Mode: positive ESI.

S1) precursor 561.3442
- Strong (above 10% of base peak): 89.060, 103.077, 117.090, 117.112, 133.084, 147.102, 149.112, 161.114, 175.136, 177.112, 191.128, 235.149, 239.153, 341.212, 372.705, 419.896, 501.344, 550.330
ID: The ion is C25H53O13+. This scan alone may not settle the call. tR 4.9 min.

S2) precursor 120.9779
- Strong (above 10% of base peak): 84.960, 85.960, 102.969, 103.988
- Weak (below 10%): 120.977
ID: Likely inorganic or metal-containing ion. tR 5.1 min.

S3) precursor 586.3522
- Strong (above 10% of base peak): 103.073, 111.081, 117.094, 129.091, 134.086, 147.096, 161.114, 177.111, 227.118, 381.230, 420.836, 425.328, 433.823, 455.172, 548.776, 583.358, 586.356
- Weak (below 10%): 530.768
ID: Best ion formula, uncertain: C25H52N3O12+. tR 5.3 min.

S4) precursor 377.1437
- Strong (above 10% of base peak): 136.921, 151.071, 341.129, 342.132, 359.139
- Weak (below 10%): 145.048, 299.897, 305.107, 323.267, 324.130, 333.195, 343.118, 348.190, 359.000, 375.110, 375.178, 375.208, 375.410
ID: Candidate ion formulas, none certain: C20H20F3N2O2+ (score 0.09, explains 50%). tR 5.4 min.

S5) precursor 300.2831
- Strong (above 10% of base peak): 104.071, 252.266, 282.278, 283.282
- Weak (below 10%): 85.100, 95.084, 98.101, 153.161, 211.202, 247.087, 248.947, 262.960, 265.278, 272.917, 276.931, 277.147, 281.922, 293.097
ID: By mass alone: 85.100 C6H13+. tR 5.5 min.

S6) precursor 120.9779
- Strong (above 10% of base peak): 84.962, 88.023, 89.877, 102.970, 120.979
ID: Likely inorganic or metal-containing ion. This scan alone may not settle the call. tR 5.6 min.

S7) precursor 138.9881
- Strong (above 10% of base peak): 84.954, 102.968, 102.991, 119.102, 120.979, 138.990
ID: Candidate ion formulas, none certain: C3H7O2S2+ (score 0.57, explains 53%). The first would be C3H6O2S2 as [M+H]+. Under C3H7O2S2+: assigned ions: 120.979 C3H5OS2+, 102.968 C3H3S2+. tR 5.6 min.

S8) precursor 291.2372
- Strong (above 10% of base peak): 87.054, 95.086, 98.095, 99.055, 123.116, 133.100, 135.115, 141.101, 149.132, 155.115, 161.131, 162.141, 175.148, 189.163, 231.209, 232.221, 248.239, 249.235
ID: By mass alone: 98.095 C6H12N+, 87.054 C3H7N2O+. tR 5.7 min.

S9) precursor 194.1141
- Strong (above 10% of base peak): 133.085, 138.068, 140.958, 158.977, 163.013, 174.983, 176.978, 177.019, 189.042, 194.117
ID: Likely inorganic or metal-containing ion. This scan alone may not settle the call. tR 5.9 min.

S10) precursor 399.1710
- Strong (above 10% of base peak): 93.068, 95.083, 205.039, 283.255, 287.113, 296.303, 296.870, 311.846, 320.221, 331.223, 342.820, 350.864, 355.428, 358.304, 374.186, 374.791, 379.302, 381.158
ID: Losses from the precursor: H2O to 381.158. tR 6.1 min.

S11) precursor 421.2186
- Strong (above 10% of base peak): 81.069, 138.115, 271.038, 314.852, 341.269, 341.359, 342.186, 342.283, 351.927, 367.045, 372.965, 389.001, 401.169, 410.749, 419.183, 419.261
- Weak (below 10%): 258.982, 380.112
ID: Best ion formula, uncertain: C18H38NaO7S+. This scan alone may not settle the call. Much of the strong signal is not assigned to this ion. tR 6.1 min.

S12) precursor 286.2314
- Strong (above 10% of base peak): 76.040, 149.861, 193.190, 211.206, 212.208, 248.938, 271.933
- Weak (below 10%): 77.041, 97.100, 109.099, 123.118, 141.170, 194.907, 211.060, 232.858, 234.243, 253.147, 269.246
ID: By mass alone: 123.118 C9H15+, 97.100 C7H13+, 76.040 C2H6NO2+. tR 6.1 min.

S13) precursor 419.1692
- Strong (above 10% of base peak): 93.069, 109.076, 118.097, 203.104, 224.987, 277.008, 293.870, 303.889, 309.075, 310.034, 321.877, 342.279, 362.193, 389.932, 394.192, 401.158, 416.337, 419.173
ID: Losses from the precursor: H2O to 401.158. By mass alone: 118.097 C4H12N3O+. tR 6.2 min.

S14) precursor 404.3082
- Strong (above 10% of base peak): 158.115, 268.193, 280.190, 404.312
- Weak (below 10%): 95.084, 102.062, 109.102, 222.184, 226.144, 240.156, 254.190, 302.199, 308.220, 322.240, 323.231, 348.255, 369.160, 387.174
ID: By mass alone: 109.102 C8H13+. tR 6.3 min.

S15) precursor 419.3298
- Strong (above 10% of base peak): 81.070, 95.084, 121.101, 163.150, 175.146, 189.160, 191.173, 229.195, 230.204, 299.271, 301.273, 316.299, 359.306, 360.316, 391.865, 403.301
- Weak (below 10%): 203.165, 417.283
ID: Losses from the precursor: C2H4O2 to 359.306. Candidate ion formulas, none certain: C23H48O4P+ (score 0.52, explains 71%); C25H43N2O3+ (score 0.15, explains 80%). The first would be C23H47O4P as [M+H]+. Under C23H48O4P+: main product ions: 403.301 C22H44O4P+, 299.271 C22H35+, 229.195 C17H25+, 163.150 C12H19+, 121.101 C9H13+, 81.070 C6H9+. tR 6.4 min.

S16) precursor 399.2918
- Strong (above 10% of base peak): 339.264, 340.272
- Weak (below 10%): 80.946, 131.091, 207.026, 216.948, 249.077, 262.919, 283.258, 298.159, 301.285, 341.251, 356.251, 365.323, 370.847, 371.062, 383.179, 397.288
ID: Best ion formula, uncertain: C24H40NaO3+. This ion alone may not settle the call. tR 6.8 min.
Fragment ions: m/z 339.264 C22H36NaO+ (C2H4O2 lost)

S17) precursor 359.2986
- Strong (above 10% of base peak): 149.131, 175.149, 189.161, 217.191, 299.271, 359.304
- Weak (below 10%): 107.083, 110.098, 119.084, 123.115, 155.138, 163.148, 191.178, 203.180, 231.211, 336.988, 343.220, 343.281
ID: By mass alone: 110.098 C7H12N+. Candidate ion formulas, none certain: C18H39N4O3+ (score 0.29, explains 78%). tR 6.8 min.

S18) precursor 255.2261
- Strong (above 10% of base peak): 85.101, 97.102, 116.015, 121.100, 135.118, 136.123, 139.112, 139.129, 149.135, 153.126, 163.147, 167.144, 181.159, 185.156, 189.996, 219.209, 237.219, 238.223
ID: Not annotated. tR 7.2 min.

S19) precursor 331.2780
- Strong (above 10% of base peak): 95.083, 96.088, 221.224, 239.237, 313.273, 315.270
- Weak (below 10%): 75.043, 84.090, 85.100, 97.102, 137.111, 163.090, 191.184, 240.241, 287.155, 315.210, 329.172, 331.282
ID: By mass alone: 97.102 C7H13+, 85.100 C6H13+, 75.043 C3H7O2+. tR 7.2 min.

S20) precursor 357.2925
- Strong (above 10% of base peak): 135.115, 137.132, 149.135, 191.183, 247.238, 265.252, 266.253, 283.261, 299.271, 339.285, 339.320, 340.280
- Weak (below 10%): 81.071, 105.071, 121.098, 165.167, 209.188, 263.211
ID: By mass alone: 81.071 C6H9+. tR 7.3 min.

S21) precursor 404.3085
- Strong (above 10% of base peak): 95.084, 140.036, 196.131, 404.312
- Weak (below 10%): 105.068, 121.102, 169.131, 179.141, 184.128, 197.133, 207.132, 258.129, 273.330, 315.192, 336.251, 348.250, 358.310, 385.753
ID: By mass alone: 121.102 C9H13+. tR 7.3 min.

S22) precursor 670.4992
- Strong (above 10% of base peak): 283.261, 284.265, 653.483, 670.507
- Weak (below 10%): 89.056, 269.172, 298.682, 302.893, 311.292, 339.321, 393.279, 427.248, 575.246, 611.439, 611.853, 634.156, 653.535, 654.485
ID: Candidate ion formulas, none certain: C34H73NO9P+ (score 0.08, explains 67%). tR 7.6 min.

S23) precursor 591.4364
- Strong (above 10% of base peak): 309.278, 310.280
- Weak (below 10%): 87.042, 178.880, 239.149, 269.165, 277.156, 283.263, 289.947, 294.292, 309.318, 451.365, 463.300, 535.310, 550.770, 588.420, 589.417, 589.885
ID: Candidate ion formulas, none certain: C32H64O7P+ (score 0.24, explains 69%). tR 7.7 min.

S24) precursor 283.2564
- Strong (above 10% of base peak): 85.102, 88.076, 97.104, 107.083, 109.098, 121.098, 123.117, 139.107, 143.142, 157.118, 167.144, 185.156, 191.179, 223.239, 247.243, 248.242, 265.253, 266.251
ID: Unassigned. tR 7.7 min.

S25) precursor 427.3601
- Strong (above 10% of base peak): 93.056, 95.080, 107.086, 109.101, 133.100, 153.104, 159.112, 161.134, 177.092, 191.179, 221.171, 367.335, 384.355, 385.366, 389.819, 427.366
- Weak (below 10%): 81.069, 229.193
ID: Losses from the precursor: HNCO to 384.355. tR 7.8 min.

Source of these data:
Organism: Homo sapiens
Mass spectrometer: maXis
Sample metadata: extract: ethanol-water 1:1; clinical group: healthy; method: C18 reverse phase, ESI positive, maXis; material: facial skin swab
Study: Shiseido skin samples
